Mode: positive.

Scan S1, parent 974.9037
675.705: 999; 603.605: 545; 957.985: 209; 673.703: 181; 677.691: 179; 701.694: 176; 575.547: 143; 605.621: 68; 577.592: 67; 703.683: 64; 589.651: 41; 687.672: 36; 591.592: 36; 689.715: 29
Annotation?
Ion formula probably C62H120NO6+. Elutes at 4391 s.

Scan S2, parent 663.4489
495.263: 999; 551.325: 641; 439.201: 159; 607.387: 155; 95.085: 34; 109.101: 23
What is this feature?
[M+H]+ of C42H63O4P, probably Tris(2,4-di-tert-butylphenyl)phosphate, CC(C)(C)c1ccc(OP(=O)(Oc2ccc(C(C)(C)C)cc2C(C)(C)C)Oc2ccc(C(C)(C)C)cc2C(C)(C)C)c(C(C)(C)C)c1. Elutes at 4404 s.
Structure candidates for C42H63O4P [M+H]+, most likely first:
Tris(2,4-di-tert-butylphenyl)phosphate, CC(C)(C)c1ccc(OP(=O)(Oc2ccc(C(C)(C)C)cc2C(C)(C)C)Oc2ccc(C(C)(C)C)cc2C(C)(C)C)c(C(C)(C)C)c1 (0.80)
tris(3,5-ditert-butylphenyl) phosphate, CC(C)(C)c1cc(OP(=O)(Oc2cc(C(C)(C)C)cc(C(C)(C)C)c2)Oc2cc(C(C)(C)C)cc(C(C)(C)C)c2)cc(C(C)(C)C)c1 (0.04)
other (0.16)
Peak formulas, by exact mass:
607.387 C38H56O4P+ (C4H8 lost)
551.325 C34H48O4P+
495.263 C30H40O4P+
439.201 C26H32O4P+

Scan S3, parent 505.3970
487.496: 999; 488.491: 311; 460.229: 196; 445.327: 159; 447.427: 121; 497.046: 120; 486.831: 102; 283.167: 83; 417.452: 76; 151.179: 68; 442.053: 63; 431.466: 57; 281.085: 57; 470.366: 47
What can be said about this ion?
Ion formula probably C30H53N2O4+. A better scan would help confirm this. Much of the strong signal is not assigned to this ion. Elutes at 4404 s.

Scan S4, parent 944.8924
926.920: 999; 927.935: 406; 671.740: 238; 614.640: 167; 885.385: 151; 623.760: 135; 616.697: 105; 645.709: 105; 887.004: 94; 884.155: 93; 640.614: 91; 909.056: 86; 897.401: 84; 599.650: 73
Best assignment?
Ion formula probably C61H118NO5+. A better scan would help confirm this. Elutes at 4397 s.

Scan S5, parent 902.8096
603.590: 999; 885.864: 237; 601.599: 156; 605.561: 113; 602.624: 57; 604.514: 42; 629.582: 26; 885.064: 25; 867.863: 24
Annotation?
Ion formula probably C57H108NO6+. Elutes at 4393 s.
Peak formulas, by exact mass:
602.624 C41H80NO+

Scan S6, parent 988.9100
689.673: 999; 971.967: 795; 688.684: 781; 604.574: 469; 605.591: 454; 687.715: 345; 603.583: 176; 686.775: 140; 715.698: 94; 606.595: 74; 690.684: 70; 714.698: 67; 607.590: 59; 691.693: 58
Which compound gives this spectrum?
Composition C63H120NO6+; not identified further. The selected precursor is its M+2 isotope peak. Elutes at 4365 s.

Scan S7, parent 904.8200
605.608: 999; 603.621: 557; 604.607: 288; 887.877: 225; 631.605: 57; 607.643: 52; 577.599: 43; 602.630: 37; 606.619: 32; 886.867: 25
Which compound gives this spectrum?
Ion formula probably C57H108NO6+. The selected precursor is its M+2 isotope peak. Elutes at 4419 s.

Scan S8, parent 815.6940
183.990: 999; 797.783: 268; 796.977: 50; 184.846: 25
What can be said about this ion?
Ion formula probably C47H96N2O6P+. A better scan would help confirm this. Much of the strong signal is not assigned to this ion. Elutes at 4400 s.

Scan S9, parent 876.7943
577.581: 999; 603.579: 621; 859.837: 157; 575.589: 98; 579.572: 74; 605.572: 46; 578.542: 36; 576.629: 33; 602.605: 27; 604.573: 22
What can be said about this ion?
Ion formula probably C55H106NO6+. A better scan would help confirm this. Elutes at 4416 s.

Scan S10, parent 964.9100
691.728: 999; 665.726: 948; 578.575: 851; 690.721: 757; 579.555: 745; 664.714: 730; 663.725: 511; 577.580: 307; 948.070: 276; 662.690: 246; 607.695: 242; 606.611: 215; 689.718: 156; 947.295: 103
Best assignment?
Ion formula probably C61H120NO6+. The selected precursor is its M+2 isotope peak. Elutes at 4406 s.

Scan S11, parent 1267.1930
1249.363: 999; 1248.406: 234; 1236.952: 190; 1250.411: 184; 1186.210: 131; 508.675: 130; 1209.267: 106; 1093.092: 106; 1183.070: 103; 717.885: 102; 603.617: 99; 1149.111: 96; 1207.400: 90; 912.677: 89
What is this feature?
Ion formula probably C86H156NO4+. This ion alone may not settle the call. Elutes at 4367 s.

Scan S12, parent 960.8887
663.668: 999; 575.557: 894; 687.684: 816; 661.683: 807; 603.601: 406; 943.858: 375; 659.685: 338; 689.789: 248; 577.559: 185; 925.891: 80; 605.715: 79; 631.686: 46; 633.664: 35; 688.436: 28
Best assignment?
Ion formula probably C61H118NO6+. A better scan would help confirm this. Elutes at 4384 s.

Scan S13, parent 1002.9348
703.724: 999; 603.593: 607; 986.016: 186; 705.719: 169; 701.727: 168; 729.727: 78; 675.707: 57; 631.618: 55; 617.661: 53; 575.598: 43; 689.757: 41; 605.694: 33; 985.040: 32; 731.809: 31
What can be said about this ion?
Ion formula probably C64H124NO6+. Elutes at 4425 s.

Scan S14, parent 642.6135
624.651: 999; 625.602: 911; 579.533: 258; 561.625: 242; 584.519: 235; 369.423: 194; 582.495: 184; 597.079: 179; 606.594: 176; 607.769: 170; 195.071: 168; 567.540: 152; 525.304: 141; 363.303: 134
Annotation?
Composition C43H80NO2+; not identified further. A better scan would help confirm this. Elutes at 4369 s.

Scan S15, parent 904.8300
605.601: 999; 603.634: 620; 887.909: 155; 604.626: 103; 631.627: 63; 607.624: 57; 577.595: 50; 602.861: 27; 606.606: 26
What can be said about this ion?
Composition C57H110NO6+; not identified further. A better scan would help confirm this. Elutes at 4354 s.

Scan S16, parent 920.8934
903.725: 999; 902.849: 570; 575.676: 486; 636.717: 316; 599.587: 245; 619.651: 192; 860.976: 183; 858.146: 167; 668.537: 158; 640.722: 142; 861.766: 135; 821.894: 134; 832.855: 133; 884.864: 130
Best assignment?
Ion formula probably C59H118NO5+. A better scan would help confirm this. Elutes at 4431 s.

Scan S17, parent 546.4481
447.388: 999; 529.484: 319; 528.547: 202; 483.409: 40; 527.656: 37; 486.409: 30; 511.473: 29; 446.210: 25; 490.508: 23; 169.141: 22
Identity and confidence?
Ion formula probably C34H60NO4+. A better scan would help confirm this. Elutes at 4389 s.

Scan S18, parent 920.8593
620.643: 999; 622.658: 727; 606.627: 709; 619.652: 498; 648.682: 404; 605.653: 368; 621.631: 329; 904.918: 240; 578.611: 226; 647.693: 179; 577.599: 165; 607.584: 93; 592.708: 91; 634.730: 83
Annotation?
Ion formula probably C58H114NO6+. Elutes at 4349 s.

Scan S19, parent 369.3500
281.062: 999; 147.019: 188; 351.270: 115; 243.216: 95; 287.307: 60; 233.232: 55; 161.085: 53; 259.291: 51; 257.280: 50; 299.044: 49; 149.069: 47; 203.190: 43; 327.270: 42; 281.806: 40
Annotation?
Ion formula probably C27H45+. A better scan would help confirm this. Much of the strong signal is not assigned to this ion. Elutes at 4446 s.

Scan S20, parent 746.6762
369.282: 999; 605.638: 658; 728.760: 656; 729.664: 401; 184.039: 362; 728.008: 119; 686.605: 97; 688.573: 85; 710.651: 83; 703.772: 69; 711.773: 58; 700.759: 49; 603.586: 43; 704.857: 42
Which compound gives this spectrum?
Ion formula probably C51H88NO2+. A better scan would help confirm this. Elutes at 4381 s.

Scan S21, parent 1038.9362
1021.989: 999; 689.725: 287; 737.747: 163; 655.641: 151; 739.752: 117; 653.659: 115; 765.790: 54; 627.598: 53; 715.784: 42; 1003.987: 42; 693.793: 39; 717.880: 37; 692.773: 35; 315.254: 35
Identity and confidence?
Ion formula probably C67H124NO6+. Much of the strong signal is not assigned to this ion. Elutes at 4387 s.

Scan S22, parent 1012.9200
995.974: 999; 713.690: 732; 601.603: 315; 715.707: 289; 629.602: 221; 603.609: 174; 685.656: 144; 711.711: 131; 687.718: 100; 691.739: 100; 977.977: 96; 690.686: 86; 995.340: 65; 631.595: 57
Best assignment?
Ion formula probably C65H122NO6+. Elutes at 4369 s.

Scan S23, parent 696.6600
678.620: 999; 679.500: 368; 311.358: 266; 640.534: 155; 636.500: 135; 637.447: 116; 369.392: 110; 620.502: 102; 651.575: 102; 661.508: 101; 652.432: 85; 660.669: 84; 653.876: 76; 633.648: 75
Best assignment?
Ion formula probably C47H86NO2+. A better scan would help confirm this. Elutes at 4415 s.

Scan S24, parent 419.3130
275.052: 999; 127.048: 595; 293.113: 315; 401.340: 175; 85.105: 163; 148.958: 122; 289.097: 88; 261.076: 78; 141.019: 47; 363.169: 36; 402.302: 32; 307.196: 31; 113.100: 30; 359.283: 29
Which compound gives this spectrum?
Composition C26H43O4+; not identified further. A better scan would help confirm this. Much of the strong signal is not assigned to this ion. Elutes at 4403 s.

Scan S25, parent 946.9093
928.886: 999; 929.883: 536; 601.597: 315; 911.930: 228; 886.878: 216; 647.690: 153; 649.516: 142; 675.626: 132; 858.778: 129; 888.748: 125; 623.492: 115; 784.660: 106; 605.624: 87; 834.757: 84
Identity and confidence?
Ion formula probably C61H120NO5+. A better scan would help confirm this. Elutes at 4428 s.

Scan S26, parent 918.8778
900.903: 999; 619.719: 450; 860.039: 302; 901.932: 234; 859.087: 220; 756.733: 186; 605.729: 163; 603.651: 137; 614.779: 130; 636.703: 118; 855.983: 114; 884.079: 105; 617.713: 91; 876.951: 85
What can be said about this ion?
Ion formula probably C59H116NO5+. A better scan would help confirm this. Elutes at 4395 s.

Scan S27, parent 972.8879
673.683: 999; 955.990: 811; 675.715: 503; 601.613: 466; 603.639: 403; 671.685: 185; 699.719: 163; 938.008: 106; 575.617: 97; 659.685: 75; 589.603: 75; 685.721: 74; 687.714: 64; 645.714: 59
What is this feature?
Ion formula probably C62H118NO6+. Class: Glycerolipids. Elutes at 4353 s.
Peak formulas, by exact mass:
685.721 C48H93O+
673.683 C46H89O2+
603.639 C42H83O+

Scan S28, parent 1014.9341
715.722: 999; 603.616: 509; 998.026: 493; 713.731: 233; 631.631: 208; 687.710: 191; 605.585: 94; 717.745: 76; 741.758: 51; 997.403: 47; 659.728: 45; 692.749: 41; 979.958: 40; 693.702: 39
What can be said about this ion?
Composition C65H124NO6+; not identified further. A better scan would help confirm this. Elutes at 4399 s.

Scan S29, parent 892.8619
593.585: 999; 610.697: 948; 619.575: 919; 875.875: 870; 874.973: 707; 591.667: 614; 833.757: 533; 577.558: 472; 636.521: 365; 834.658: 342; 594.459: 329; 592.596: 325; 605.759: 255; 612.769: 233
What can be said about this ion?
Ion formula probably C57H114NO5+. Elutes at 4394 s.

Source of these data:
Organism: Mus musculus
Instrument: LTQ Orbitrap Velos
Material: lung
Time: 7 days
Method: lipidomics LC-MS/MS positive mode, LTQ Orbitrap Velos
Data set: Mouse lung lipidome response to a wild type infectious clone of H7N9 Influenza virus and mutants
